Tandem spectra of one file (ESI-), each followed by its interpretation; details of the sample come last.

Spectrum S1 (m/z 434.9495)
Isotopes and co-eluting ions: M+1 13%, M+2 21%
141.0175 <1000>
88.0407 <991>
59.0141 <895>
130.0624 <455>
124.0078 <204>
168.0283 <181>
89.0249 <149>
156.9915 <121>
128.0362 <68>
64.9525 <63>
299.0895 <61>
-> Likely salt cluster ion: C8H15O12PNaK2-. Estimated probability 0.77. Observed at 1.3 min. Energy setting: 40.

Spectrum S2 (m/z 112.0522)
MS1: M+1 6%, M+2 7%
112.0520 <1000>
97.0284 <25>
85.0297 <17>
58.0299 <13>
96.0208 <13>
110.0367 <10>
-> Tentatively Creatinine, CN1CC(=O)NC1=N (C4H7N3O, [M-H]-). Estimated probability 0.52. Observed at 1.3 min. Energy setting: 40.
Candidates for C4H7N3O [M-H]-, with the chance of each: Creatinine, CN1CC(=O)NC1=N (52%); 4-methyl-1,5-dihydro-1,2,4-triazin-6-one, CN1C=NNC(=O)C1 (6%); 4-methyl-2,5-dihydro-1,2,4-triazin-3-one, CN1CC=NNC1=O (3%); something else (39%)
Fragment ions: 58.0299 C2H4NO- loss of C2H2N2; 96.0208 C3H2N3O- loss of CH4; 97.0284 C3H3N3O-•; 112.0520 C4H6N3O- precursor

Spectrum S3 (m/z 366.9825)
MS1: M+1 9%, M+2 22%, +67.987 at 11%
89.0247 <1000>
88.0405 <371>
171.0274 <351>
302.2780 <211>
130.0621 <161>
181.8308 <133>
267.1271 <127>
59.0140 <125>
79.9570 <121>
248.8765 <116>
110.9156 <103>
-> No confident formula. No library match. Observed at 1.3 min. Energy setting: 40.

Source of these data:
Organism: Mus musculus
Instrument: Thermo Q Exactive HF hybrid Orbitrap
Study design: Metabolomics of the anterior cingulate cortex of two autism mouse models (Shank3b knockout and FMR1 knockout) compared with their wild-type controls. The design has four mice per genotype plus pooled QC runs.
Genotype: Shank3b knockout
Material: anterior cingulate cortex
Sample: sample source: Anterior Cingulate Cortex; chromatography: Reversed phase; Thermo Hypersil GOLD aQ (100 x 2.1mm,1.9um); treatment: KO
Project: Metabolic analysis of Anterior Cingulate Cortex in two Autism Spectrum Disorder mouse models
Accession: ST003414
